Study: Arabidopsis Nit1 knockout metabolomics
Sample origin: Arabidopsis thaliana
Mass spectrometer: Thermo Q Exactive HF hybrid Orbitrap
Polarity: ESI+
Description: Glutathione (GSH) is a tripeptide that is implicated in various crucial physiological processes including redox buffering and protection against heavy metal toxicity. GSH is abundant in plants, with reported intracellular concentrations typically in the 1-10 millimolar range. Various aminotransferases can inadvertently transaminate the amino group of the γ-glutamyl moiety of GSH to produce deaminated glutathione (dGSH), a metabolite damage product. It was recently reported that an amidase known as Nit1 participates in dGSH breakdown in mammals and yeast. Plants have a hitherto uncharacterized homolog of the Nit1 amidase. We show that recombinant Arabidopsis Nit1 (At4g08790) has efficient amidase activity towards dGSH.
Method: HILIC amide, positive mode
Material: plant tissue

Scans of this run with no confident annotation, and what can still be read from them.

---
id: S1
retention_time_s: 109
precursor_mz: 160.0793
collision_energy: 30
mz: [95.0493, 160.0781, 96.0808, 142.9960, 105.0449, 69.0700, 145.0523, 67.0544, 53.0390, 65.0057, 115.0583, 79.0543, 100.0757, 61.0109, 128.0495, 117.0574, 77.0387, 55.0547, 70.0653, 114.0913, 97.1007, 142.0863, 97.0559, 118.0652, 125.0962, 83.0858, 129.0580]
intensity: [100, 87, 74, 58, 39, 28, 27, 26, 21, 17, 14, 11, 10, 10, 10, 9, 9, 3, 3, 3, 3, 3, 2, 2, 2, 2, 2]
ann: ["C6H7O+ (CH7NS lost)", "C7H14NOS+ precursor", "C6H10N+ (CH4OS lost)", null, null, "C5H9+ (C2H5NOS lost)", null, "C5H7+ (C2H7NOS lost)", "C4H5+", "CH5OS+ (C6H9N lost)", "C6H11S+ (CH3NO lost)", "C6H7+ (CH7NOS lost)", "C5H10NO+ (C2H4S lost)", "C2H5S+ (C5H9NO lost)", null, null, "C6H5+ (CH9NOS lost)", null, null, null, null, null, null, null, null, null, null]
Tentatively 6-methylsulfinylhexanenitrile, C[S+]([O-])CCCCCC#N or a related isomer (C7H13NOS, [M+H]+). Estimated probability 0.51.
Ranked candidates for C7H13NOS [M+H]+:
- 6-methylsulfinylhexanenitrile, C[S+]([O-])CCCCCC#N: 0.37
- 6-(methylthio)hexanenitrile oxide, CSCCCCCC#[N+][O-]: 0.07
- none of these: 0.56

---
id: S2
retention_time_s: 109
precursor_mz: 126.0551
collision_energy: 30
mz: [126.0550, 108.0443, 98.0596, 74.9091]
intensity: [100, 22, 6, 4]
ann: ["C6H8NO2+ precursor", "C6H6NO+ (H2O lost)", "C5H8NO+ (CO lost)", null]
Likely formula C6H7NO2 ([M+H]+, ion C6H8NO2+). Estimated probability 0.71.
Ranked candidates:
- 5,6-dihydroxy-2-azabicyclo[2.2.1]heptan-3-one, O=C1NC2CC1C(O)C2O as [M+H-H2O]+: 0.05
- 4-hydroxy-5-methyl-3H-pyridin-6-one, CC1=C(O)CC=NC1=O as [M+H]+: 0.04
- 6-hydroxy-4-methyl-1H-pyridin-2-one, Cc1cc(O)nc(O)c1 as [M+H]+: 0.04
- none of these: 0.87

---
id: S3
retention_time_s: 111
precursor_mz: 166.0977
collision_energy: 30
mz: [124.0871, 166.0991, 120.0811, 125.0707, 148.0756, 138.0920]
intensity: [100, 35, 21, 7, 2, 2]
ann: ["C6H10N3+ (C2H2O lost)", "C8H12N3O+ precursor", null, "C6H9N2O+ (C2H3N lost)", null, null]
Likely formula C8H11N3O ([M+H]+, ion C8H12N3O+). Estimated probability 0.86.

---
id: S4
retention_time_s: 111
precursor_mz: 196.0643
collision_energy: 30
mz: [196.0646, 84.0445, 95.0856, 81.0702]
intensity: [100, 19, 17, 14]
ann: ["C6H14NO4S+ precursor", "C4H6NO+", null, "C6H9+"]
[M+H]+ of C6H13NO4S, probably MES, O=S(=O)(O)CCN1CCOCC1. This scan alone may not settle the call. Estimated probability 0.88. The spectrum may be mixed.
Ranked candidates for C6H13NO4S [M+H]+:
- MES, O=S(=O)(O)CCN1CCOCC1: 0.88
- none of these: 0.12

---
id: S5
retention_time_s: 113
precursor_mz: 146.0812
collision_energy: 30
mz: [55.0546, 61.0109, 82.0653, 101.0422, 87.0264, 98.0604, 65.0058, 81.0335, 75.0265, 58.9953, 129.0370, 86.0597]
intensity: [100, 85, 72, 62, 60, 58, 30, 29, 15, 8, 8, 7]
ann: ["C4H7+ (C2H5NO3 lost)", null, "C5H8N+ (CH2O2 + H2O lost)", null, null, "C5H8NO+ (CH4O2 lost)", null, "C5H5O+ (CH7NO2 lost)", null, null, null, "C4H8NO+ (C2H4O2 lost)"]
Tentatively N-Isobutyrylglycine, CC(C)C(=O)NCC(=O)O or a related isomer (C6H11NO3, [M+H]+). Estimated probability 0.66. The spectrum may be mixed.
Ranked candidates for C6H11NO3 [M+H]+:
- N-Isobutyrylglycine, CC(C)C(=O)NCC(=O)O: 0.21
- O=C(O)C1CCC(O)CN1: 0.04
- none of these: 0.75

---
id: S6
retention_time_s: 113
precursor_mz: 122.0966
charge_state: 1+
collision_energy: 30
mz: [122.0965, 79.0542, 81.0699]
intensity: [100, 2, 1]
ann: ["C8H12N+ precursor", "C6H7+ (C2H5N lost)", "C6H9+ (C2H3N lost)"]
The ion is C8H12N+. This scan alone may not settle the call. Estimated probability 0.98.

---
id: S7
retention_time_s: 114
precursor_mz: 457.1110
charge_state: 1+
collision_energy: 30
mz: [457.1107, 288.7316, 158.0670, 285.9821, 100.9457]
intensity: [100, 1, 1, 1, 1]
Best ion formula, uncertain: C21H22NaO10+. This scan alone may not settle the call.

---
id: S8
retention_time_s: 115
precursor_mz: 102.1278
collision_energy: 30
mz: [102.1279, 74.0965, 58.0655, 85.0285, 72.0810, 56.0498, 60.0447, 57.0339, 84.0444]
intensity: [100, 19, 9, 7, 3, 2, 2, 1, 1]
ann: ["C6H16N+ precursor", "C4H12N+ (C2H4 lost)", "C3H8N+ (C3H8 lost)", null, "C4H10N+ (C2H6 lost)", null, null, null, null]
[M+H]+ of C6H15N, probably Triethylamine, CCN(CC)CC. Class: Organonitrogen compounds. Estimated probability 0.70.
Ranked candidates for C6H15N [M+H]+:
- Triethylamine, CCN(CC)CC: 0.70
- hexylamine, CCCCCCN: 0.05
- none of these: 0.25

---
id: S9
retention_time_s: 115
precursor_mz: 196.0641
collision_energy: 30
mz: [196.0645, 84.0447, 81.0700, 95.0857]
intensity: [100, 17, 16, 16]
ann: ["C6H14NO4S+ precursor", "C4H6NO+", "C6H9+", null]
[M+H]+ of C6H13NO4S, probably MES, O=S(=O)(O)CCN1CCOCC1. This scan alone may not settle the call. Estimated probability 0.88. The spectrum may be mixed.
Ranked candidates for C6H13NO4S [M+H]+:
- MES, O=S(=O)(O)CCN1CCOCC1: 0.88
- none of these: 0.12

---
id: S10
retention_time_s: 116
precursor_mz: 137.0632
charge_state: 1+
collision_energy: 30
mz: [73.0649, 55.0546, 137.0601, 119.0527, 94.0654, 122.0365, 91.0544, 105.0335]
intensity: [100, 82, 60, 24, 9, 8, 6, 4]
Mass differences fit H2O to 119.0527. Candidate ion formulas, none certain: C5H13O2S+ (score 0.90, explains 69%). Top candidate: [M+H]+ of C5H12O2S. Assuming C5H13O2S+: main product ions: 119.0527 C5H11OS+, 73.0649 C4H9O+, 55.0546 C4H7+.

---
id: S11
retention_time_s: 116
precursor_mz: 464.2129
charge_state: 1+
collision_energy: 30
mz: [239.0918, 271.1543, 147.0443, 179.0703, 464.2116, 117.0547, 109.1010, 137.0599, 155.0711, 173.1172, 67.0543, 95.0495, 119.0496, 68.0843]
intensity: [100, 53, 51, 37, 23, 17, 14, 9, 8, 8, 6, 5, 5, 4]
ann: ["C12H15O5+", "C14H23O5+", "C9H7O2+", "C10H11O3+", "C20H34NO11+ precursor", "C5H9O3+", "C8H13+", "C8H9O2+", "C8H11O3+", "C9H17O3+", "C5H7+", "C6H7O+", "C8H7O+", null]
Best ion formula, uncertain: C20H34NO11+. Estimated probability 0.66.

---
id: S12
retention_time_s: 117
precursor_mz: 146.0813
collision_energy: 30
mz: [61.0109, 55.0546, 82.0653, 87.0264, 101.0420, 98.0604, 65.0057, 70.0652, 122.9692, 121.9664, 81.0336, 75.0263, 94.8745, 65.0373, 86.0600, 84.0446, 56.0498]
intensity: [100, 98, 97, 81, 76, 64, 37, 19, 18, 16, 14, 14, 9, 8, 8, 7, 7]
The ion is C6H12NO3+. The spectrum may be mixed.

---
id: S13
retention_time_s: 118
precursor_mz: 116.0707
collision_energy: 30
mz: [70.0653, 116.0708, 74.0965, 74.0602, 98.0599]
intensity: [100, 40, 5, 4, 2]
ann: ["C4H8N+ (CH2O2 lost)", "C5H10NO2+ precursor", null, null, null]
Likely formula C5H9NO2 ([M+H]+, ion C5H10NO2+). Class: Carboxylic acids and derivatives. Estimated probability 0.78.
Ranked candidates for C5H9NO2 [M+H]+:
- Proline, O=C(O)C1CCCN1: 0.36
- none of these: 0.64

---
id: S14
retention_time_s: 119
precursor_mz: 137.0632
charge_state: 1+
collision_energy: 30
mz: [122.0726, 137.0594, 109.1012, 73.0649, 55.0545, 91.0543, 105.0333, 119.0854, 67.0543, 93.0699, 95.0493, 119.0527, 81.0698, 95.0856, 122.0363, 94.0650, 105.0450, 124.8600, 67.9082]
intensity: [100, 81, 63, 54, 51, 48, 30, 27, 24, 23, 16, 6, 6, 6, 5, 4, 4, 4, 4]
By mass alone: 73.0649 C4H9O+. The spectrum may be mixed.

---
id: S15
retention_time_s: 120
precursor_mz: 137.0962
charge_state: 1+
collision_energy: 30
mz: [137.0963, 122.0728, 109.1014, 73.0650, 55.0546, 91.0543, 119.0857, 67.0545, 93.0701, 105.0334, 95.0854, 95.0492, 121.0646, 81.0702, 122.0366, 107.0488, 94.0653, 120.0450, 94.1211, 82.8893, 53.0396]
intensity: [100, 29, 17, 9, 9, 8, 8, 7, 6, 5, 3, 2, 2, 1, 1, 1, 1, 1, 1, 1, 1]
ann: ["C9H13O+ precursor", "C8H10O+•", "C8H13+ (CO lost)", "C4H9O+ (C5H4 lost)", "C4H7+ (C5H6O lost)", "C7H7+ (C2H6O lost)", "C9H11+ (H2O lost)", "C5H7+ (C4H6O lost)", "C7H9+ (C2H4O lost)", null, "C7H11+ (C2H2O lost)", "C6H7O+ (C3H6 lost)", "C8H9O+ (CH4 lost)", "C6H9+ (C3H4O lost)", null, "C7H7O+ (C2H6 lost)", null, null, null, null, null]
Likely formula C9H12O ([M+H]+, ion C9H13O+). Estimated probability 0.86. The spectrum may be mixed.
Ranked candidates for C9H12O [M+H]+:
- 2,4,4-trimethylcyclohexa-2,5-dien-1-one, CC1=CC(C)(C)C=CC1=O: 0.11
- 2,3,6-Trimethylphenol, Cc1ccc(C)c(O)c1C: 0.11
- 2,3,5-trimethylphenol, Cc1cc(C)c(C)c(O)c1: 0.09
- 2,3,4-trimethylcyclohexa-2,5-dien-1-one, CC1=C(C)C(C)C=CC1=O: 0.06
- 3,4,5-trimethylphenol, Cc1cc(O)cc(C)c1C: 0.06
- none of these: 0.57
